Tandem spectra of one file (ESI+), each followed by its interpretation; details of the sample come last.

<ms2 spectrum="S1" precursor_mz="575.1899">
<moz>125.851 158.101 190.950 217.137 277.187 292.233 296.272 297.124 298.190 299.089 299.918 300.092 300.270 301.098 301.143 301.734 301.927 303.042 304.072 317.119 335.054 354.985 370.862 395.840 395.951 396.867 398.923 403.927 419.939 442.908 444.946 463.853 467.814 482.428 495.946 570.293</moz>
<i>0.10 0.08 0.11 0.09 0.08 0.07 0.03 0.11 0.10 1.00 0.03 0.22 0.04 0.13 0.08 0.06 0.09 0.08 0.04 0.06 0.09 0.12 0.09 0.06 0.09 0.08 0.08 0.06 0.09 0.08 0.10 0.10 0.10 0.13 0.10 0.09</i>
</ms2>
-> Ion formula probably C30H32NaO10+. It comes off at 2.9 min.

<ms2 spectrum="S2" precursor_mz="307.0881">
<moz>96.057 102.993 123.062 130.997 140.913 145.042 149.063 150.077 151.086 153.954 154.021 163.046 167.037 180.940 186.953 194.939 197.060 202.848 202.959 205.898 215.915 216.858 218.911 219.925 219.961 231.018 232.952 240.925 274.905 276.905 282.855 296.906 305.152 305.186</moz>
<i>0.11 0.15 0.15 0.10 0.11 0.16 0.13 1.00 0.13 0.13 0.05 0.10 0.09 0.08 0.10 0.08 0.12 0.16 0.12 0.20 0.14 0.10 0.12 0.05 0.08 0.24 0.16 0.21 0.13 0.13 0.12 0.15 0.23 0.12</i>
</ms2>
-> Ion formula probably C12H16N2NaO6+. This ion alone may not settle the call. Some main peaks are unassigned, so the spectrum may be mixed. It comes off at 3.0 min.

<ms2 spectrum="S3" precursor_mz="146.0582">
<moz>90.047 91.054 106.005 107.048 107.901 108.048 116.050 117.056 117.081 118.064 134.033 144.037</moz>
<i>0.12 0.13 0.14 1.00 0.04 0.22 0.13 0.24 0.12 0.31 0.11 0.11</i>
<ann>"" "C7H7+" "" "C7H7O+" "" "" "C8H6N+" "" "" "C8H8N+" "" ""</ann>
</ms2>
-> Ion formula probably C9H8NO+. It comes off at 3.4 min.

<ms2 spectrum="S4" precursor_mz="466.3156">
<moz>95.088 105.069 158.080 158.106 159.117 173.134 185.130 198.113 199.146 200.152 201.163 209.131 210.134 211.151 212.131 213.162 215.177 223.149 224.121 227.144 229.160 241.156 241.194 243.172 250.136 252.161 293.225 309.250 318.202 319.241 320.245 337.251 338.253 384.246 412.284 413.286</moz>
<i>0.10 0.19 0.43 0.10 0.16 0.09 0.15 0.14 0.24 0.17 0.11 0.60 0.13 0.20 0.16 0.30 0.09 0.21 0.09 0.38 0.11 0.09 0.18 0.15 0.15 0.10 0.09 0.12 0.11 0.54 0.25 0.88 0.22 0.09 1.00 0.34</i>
<ann>"" "C8H9+" "C7H12NO3+" "" "C12H15+" "" "C14H17+" "C10H16NO3+" "C15H19+" "" "C15H21+" "C16H17+" "" "" "" "C16H21+" "C16H23+" "C17H19+" "" "C16H19O+" "C16H21O+" "C17H21O+" "C18H25+" "C17H23O+" "" "C14H22NO3+" "" "" "" "C24H31+" "" "C24H33O+" "" "" "C26H38NO3+" ""</ann>
</ms2>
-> [M+H]+ of C26H43NO6, probably glycocholic acid, CC(CCC(=O)NCC(=O)O)C1CCC2C3C(O)CC4CC(O)CCC4(C)C3CC(O)C12C. Class: Steroids and steroid derivatives. It comes off at 4.7 min.
Ranked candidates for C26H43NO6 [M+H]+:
- glycocholic acid, CC(CCC(=O)NCC(=O)O)C1CCC2C3C(O)CC4CC(O)CCC4(C)C3CC(O)C12C, p=85%
- not listed, p=15%

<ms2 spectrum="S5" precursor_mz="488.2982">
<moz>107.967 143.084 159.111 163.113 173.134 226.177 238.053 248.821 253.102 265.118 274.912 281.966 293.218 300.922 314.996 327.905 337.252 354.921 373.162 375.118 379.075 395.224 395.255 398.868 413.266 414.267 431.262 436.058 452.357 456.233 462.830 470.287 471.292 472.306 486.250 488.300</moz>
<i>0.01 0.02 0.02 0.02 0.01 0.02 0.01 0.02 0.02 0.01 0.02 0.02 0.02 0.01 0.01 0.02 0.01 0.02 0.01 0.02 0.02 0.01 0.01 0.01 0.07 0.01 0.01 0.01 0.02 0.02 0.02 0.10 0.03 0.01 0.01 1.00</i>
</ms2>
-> [M+Na]+ of C26H43NO6; a weak lead is glycocholic acid, CC(CCC(=O)NCC(=O)O)C1CCC2C3C(O)CC4CC(O)CCC4(C)C3CC(O)C12C or something close to it. It comes off at 4.7 min.

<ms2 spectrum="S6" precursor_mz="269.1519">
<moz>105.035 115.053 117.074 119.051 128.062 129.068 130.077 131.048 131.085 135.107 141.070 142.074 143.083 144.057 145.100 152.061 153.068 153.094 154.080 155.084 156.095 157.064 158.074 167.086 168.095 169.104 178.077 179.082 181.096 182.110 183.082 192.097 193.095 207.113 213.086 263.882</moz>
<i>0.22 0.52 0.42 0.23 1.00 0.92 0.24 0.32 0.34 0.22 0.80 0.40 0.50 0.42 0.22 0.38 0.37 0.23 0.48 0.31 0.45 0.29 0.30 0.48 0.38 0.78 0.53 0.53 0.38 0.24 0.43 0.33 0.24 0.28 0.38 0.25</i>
<ann>"C7H5O+" "C9H7+" "" "" "" "C10H9+" "" "C9H7O+" "C10H11+" "" "C11H9+" "" "" "" "C11H13+" "" "C12H9+" "" "" "C12H11+" "" "C11H9O+" "" "C13H11+" "" "" "" "" "" "" "C13H11O+" "" "" "" "" ""</ann>
</ms2>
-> Ion formula probably C18H21O2+. A better scan would help confirm this. It comes off at 5.6 min.

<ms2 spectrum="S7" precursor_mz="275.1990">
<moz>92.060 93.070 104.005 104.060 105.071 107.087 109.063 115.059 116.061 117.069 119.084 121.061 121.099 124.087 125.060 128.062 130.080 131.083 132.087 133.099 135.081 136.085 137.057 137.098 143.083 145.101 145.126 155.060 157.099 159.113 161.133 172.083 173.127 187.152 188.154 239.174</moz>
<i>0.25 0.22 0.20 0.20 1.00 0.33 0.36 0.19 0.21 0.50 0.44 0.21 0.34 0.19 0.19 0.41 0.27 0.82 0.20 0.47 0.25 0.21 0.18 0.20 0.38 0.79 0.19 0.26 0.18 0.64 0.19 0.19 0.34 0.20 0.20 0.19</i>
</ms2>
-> Ion formula C18H27O2+; adduct and structure open. Some main peaks are unassigned, so the spectrum may be mixed. It comes off at 6.3 min.

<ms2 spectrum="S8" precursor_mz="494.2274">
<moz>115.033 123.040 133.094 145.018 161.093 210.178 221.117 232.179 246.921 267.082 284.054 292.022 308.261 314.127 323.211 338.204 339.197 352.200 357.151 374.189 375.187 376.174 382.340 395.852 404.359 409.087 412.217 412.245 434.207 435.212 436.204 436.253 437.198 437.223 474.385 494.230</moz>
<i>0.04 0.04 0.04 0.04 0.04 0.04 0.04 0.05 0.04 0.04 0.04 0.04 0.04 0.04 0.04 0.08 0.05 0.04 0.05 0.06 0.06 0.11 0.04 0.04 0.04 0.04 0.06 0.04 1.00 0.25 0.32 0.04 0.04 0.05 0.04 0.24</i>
<ann>"" "C5H8NaO2+" "" "" "" "" "" "" "" "" "" "" "" "C17H22ClNNaO+" "" "" "C22H27O3+" "" "" "" "C17H33ClNaO5+" "C18H27NNaO6+" "" "" "" "" "C20H36ClNNaO4+" "C23H35NNaO4+" "" "" "" "" "" "" "" "precursor"</ann>
</ms2>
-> Ion formula probably C24H38ClNNaO6+. A better scan would help confirm this. It comes off at 6.3 min.

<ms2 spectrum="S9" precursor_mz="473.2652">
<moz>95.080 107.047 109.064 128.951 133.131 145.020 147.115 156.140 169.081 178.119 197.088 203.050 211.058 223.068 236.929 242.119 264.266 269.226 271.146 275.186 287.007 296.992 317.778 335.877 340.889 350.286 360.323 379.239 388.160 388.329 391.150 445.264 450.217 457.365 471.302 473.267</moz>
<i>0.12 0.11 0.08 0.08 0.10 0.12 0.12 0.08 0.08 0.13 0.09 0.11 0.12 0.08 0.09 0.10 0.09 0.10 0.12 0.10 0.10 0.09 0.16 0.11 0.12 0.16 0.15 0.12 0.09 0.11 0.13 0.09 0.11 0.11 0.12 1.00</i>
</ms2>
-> Ion formula C22H43NaO7P+; adduct and structure open. This ion alone may not settle the call. It comes off at 6.4 min.

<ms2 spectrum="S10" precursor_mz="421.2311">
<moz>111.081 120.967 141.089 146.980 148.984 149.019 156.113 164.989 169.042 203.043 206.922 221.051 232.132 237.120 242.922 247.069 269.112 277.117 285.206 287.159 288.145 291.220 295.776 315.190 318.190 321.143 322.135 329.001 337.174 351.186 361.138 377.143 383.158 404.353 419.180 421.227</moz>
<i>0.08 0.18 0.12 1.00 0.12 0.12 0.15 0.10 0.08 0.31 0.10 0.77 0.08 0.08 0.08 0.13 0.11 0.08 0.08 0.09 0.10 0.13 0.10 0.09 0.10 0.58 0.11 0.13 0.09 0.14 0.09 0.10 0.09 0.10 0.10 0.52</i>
<ann>"C7H11O+" "C2H2O4P+" "" "C2H5NaO4P+" "" "" "" "" "" "C6H13NaO4P+" "" "" "" "" "" "C8H17NaO5P+" "C10H22O6P+" "C10H23NaO5P+" "C16H29O4+" "" "" "" "" "" "" "C12H27NaO6P+" "" "" "" "C14H33NaO6P+" "" "" "" "" "" "precursor"</ann>
</ms2>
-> [M+Na]+ of C18H39O7P; best candidate, uncertain: Tri(butoxyethyl)phosphate, CCCCOCCOP(=O)(OCCOCCCC)OCCOCCCC. Class: Organic phosphoric acids and derivatives. It comes off at 6.6 min.
Ranked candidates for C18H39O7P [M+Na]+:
- Tri(butoxyethyl)phosphate, CCCCOCCOP(=O)(OCCOCCCC)OCCOCCCC, p=59%
- not listed, p=41%

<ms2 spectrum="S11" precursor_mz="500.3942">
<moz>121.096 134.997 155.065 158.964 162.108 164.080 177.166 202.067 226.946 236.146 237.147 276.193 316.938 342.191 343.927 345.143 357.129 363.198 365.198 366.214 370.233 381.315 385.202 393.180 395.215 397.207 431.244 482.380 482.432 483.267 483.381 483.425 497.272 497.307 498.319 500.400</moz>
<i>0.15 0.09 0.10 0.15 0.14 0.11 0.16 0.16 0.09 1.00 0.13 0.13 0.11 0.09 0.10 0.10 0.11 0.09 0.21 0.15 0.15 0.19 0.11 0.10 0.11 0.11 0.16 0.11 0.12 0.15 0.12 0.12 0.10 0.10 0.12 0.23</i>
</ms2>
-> Ion formula probably C28H54NO6+. Some main peaks are unassigned, so the spectrum may be mixed. It comes off at 6.6 min.

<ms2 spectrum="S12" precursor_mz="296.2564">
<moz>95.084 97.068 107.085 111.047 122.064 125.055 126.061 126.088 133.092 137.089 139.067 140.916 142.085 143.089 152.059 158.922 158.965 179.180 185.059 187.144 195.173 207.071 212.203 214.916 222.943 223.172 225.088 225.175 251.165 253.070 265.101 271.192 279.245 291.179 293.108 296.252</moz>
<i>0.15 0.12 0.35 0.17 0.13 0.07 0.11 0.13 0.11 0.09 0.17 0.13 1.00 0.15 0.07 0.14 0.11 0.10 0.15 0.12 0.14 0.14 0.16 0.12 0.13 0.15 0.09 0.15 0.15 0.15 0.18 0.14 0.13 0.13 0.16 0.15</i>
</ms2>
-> Ion formula probably C18H34NO2+. A better scan would help confirm this. Some main peaks are unassigned, so the spectrum may be mixed. It comes off at 7.2 min.

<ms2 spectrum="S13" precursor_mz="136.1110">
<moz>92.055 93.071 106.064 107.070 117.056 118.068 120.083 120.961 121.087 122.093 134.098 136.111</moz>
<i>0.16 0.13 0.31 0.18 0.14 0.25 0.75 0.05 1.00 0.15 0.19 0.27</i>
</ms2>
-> Ion formula C9H14N+; adduct and structure open. It comes off at 8.5 min.

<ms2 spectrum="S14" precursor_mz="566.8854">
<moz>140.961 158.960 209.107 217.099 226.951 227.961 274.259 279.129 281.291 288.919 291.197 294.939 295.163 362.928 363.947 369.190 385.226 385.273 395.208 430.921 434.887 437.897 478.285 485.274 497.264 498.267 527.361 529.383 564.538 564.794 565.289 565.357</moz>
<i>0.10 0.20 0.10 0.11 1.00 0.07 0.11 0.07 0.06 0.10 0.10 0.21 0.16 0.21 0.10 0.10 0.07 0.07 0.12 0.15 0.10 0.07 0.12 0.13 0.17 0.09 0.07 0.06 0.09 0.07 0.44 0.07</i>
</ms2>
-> Reads as salt cluster ion (C8O8F12Na5+). A better scan would help confirm this. It comes off at 8.6 min.

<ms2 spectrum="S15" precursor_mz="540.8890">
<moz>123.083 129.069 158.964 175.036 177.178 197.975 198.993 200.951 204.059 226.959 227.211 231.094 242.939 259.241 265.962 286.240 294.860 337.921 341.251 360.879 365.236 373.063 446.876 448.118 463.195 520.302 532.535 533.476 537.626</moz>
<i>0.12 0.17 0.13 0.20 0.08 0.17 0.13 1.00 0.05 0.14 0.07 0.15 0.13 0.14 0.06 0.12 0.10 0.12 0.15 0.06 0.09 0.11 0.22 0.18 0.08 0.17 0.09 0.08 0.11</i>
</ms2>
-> Likely inorganic or metal-containing ion. A better scan would help confirm this. It comes off at 8.8 min.

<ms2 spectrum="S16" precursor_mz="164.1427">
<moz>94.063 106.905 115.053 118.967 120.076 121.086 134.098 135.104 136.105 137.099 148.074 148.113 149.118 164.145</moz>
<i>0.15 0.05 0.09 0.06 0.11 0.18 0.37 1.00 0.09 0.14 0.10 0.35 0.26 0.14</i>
<ann>"" "" "" "" "" "" "C9H12N+" "" "" "" "" "C10H14N+" "" "precursor"</ann>
</ms2>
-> C11H18N+; most likely C11H17N as [M+H]+. No structure assigned. A better scan would help confirm this. It comes off at 8.8 min.

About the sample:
Species named by the depositors: Scleractinia
MS platform: maXis
Study design: Scrapings from autonomous reef monitoring structures (ARMS) deployed around Papua New Guinea along a known pH gradient were profiled by LC-MS. The study aims to relate the metabolomes of the reef communities to the pH gradient.
Preparation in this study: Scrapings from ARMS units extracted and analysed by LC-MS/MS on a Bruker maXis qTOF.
Material: ARMS unit scrapings
Method: maXis qTOF LC-MS
Setting: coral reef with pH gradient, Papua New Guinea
Data set: Papua New Guinea pH gradient ARMS
Tags: marine, coral, ARMS
